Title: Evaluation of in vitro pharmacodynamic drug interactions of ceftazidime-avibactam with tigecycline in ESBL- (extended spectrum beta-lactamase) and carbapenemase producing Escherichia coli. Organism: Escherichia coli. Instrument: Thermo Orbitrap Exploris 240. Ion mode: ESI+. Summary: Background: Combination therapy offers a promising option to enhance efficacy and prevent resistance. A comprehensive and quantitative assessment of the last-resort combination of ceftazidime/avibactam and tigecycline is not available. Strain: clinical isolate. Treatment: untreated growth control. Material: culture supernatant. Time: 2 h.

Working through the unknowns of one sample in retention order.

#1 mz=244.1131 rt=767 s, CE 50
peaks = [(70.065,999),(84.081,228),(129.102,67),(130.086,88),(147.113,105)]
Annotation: Small ions: 130.086 C6H12NO2+, 129.102 C6H13N2O+, 84.081 C5H10N+, 70.065 C4H8N+. Ranked ion formulas (unconfirmed): C15H15FNO+, score 0.12. The spectrum may be mixed.

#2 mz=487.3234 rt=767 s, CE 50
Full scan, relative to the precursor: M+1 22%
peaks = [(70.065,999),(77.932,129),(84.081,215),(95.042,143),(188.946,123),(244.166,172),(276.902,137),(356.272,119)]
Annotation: Tentative composition C22H43N6O6+.
Peak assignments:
244.166 = C11H22N3O3+
84.081 = C5H10N+
70.065 = C4H8N+
Ranked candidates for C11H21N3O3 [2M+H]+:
prolyllysine, NCCCCC(NC(=O)C1CCCN1)C(=O)O, p=0.19
N6-Prolyl-Lysine, NC(CCCCNC(=O)C1CCCN1)C(=O)O, p=0.09
Lysylproline, NCCCCC(N)C(=O)N1CCCC1C(=O)O, p=0.05
none of these, p=0.67

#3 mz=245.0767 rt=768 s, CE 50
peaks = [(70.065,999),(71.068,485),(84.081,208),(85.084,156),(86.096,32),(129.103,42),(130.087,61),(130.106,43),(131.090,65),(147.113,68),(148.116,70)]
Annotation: Tentative composition C9H13N2O6+. The spectrum may be mixed.
Peak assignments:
130.087 = C6H12NO2+
129.103 = C6H13N2O+
84.081 = C5H10N+
70.065 = C4H8N+
Ranked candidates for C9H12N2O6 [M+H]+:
PyroGlu-Asp, O=C(O)CC(NC(=O)C1CCC(=O)N1)C(=O)O, p=0.10
none of these, p=0.90

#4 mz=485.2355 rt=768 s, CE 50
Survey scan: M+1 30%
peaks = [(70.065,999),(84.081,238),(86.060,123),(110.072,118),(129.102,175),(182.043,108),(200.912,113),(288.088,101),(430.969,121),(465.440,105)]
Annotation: Tentative composition C20H33N6O8+.
Peak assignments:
182.043 = C6H6N4O3+•
129.102 = C6H13N2O+
110.072 = C5H8N3+
86.060 = C4H8NO+
84.081 = C5H10N+
70.065 = C4H8N+

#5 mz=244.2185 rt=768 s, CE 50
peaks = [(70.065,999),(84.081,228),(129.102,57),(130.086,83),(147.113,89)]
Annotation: Not annotated. The spectrum may be mixed.

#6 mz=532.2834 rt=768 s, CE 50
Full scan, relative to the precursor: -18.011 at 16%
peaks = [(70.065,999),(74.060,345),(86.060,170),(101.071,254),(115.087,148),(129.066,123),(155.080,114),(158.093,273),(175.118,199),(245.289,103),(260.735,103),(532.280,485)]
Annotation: Tentative composition C20H38N9O8+. Likely class: Polypeptides.
Peak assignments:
532.280 = C20H38N9O8+ (precursor)
175.118 = C6H15N4O2+
158.093 = C6H12N3O2+
155.080 = C5H9N5O+•
129.066 = C5H9N2O2+
115.087 = C5H11N2O+
101.071 = C4H9N2O+
86.060 = C4H8NO+
74.060 = C3H8NO+
70.065 = C4H8N+

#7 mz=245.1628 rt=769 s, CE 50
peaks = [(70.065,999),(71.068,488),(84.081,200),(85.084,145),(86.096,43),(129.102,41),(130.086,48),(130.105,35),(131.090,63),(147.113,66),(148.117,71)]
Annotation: Small ions: 147.113 C6H15N2O2+, 84.081 C5H10N+, 70.065 C4H8N+. The spectrum may be mixed.

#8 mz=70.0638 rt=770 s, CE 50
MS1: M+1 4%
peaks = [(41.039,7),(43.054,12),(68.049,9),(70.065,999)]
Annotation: Tentative composition C4H8N+.
Peak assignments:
70.065 = C4H8N+ (precursor)
43.054 = C3H7+
41.039 = C3H5+

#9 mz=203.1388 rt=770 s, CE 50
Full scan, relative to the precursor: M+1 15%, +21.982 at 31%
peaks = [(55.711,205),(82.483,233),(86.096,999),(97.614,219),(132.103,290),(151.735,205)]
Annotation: C9H19N2O3+; most likely C9H18N2O3 as [M+H]+. No structure assigned. Likely class: Carboxylic acids and derivatives.
Peak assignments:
132.103 = C6H14NO2+
86.096 = C5H12N+
Ranked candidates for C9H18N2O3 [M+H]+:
Ala-Leu, CC(C)CC(NC(=O)C(C)N)C(=O)O, p=0.39
Ala-Ile, CCC(C)C(NC(=O)C(C)N)C(=O)O, p=0.10
none of these, p=0.51

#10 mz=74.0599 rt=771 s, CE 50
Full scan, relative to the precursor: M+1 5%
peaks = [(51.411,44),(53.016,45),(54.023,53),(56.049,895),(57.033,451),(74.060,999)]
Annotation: C3H8NO+; most likely C3H7NO as [M+H]+. No structure assigned.
Peak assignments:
74.060 = C3H8NO+ (precursor)
57.033 = C3H5O+
56.049 = C3H6N+
Ranked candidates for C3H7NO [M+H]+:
Aminoacetone, CC(=O)CN, p=0.14
Propanamide, CCC(N)=O, p=0.08
2-aminoprop-2-en-1-ol, C=C(N)CO, p=0.06
3-Aminopropanal, NCCC=O, p=0.04
none of these, p=0.68

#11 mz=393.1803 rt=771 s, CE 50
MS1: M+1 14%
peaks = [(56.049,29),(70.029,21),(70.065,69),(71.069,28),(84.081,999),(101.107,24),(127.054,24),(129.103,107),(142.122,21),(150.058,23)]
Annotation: [M+H]+ of C15H28N4O6S; a weak lead is Lys-Met-Asp, CSCCC(NC(=O)C(N)CCCCN)C(=O)NC(CC(=O)O)C(=O)O or something close to it.
Peak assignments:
129.103 = C6H13N2O+
84.081 = C5H10N+
70.065 = C4H8N+

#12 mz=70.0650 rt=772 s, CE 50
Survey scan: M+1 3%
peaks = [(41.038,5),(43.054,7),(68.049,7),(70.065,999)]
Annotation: Composition C4H8N+; not identified further. Possibly formed in the source.
Peak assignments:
70.065 = C4H8N+ (precursor)
43.054 = C3H7+
41.038 = C3H5+

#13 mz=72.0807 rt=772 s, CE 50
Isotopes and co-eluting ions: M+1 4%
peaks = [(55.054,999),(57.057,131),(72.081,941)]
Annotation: Composition C4H10N+; not identified further. Possibly formed in the source.
Peak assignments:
72.081 = C4H10N+ (precursor)
55.054 = C4H7+

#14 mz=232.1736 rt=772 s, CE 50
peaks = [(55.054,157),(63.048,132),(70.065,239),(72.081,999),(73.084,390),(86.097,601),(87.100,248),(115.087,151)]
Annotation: [M+H]+ of C11H22N2O3; a weak lead is ValylIsoleucine, CCC(C)C(NC(=O)C(N)C(C)C)C(=O)O or something close to it. Likely class: Carboxylic acids and derivatives. What was isolated is the M+1 isotope of that ion.

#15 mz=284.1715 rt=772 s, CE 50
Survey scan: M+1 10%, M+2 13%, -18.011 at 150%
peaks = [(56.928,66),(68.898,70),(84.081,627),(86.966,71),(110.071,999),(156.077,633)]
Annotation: [M+H]+ of C12H21N5O3; probably lysylhistidine, NCCCCC(N)C(=O)NC(Cc1cnc[nH]1)C(=O)O or a near isomer. Likely class: Carboxylic acids and derivatives.
Peak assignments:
156.077 = C6H10N3O2+
110.071 = C5H8N3+
84.081 = C5H10N+
Ranked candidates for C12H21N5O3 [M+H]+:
lysylhistidine, NCCCCC(N)C(=O)NC(Cc1cnc[nH]1)C(=O)O, p=0.71
none of these, p=0.29

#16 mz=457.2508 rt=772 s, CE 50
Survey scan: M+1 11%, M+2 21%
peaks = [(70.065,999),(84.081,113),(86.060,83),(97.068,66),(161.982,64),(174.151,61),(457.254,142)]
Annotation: Tentative composition C18H33N8O6+. This ion alone may not settle the call.
Peak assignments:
457.254 = C18H33N8O6+ (precursor)
86.060 = C4H8NO+
84.081 = C5H10N+
70.065 = C4H8N+

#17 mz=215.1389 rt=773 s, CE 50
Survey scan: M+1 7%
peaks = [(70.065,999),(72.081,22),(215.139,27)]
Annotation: [M+H]+ of C10H18N2O3; probably H-Pro-Val-OH, CC(C)C(NC(=O)C1CCCN1)C(=O)O or a near isomer. Likely class: Carboxylic acids and derivatives.
Peak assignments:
215.139 = C10H19N2O3+ (precursor)
70.065 = C4H8N+
Ranked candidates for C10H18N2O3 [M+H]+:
H-Pro-Val-OH, CC(C)C(NC(=O)C1CCCN1)C(=O)O, p=0.78
none of these, p=0.22

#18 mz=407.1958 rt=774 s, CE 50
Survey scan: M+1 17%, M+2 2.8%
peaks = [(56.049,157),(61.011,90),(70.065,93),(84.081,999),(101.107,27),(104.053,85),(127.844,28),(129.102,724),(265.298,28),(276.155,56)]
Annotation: [M+H]+ of C16H30N4O6S; a weak lead is Lys-Glu-Met, CSCCC(NC(=O)C(CCC(=O)O)NC(=O)C(N)CCCCN)C(=O)O or something close to it. Likely class: Polypeptides.
Peak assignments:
276.155 = C11H22N3O5+
129.102 = C6H13N2O+
104.053 = C4H10NS+
84.081 = C5H10N+
70.065 = C4H8N+
61.011 = C2H5S+
56.049 = C3H6N+
Ranked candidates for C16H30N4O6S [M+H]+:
Lys-Glu-Met, CSCCC(NC(=O)C(CCC(=O)O)NC(=O)C(N)CCCCN)C(=O)O, p=0.61
none of these, p=0.39

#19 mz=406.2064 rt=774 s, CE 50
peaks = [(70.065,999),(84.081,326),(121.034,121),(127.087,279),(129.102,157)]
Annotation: Small ions: 129.102 C6H13N2O+, 127.087 C6H11N2O+, 84.081 C5H10N+, 70.065 C4H8N+.
